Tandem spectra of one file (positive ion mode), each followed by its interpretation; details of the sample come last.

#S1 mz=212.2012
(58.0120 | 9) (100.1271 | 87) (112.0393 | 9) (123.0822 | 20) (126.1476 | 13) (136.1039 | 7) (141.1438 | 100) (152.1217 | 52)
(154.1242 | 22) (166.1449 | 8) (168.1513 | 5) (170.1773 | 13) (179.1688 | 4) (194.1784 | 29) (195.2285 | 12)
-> Ion formula probably C13H26NO+. Much of the strong signal is not assigned to this ion. Observed at 27.0 min.

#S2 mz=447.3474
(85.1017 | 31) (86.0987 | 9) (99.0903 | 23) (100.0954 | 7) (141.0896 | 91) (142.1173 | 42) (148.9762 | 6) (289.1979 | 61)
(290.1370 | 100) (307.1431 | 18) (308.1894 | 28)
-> Ion formula probably C28H47O4+. Much of the strong signal is not assigned to this ion. Observed at 27.0 min.

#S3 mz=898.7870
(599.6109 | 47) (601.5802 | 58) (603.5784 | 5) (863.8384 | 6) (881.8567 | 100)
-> Ion formula probably C57H104NO6+. This scan alone may not settle the call. (p = 0.72). Observed at 27.2 min.
Peaks: 599.6109 C42H79O+

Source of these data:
Sample origin: Homo sapiens
Instrument: LTQ Velos ETD
Study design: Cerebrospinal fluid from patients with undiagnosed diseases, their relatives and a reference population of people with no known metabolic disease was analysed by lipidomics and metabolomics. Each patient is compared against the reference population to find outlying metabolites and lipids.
Sample: clinical group: reference population, no known metabolic disease; material: cerebrospinal fluid; method: LC-MS/MS lipidomics, positive mode
Title: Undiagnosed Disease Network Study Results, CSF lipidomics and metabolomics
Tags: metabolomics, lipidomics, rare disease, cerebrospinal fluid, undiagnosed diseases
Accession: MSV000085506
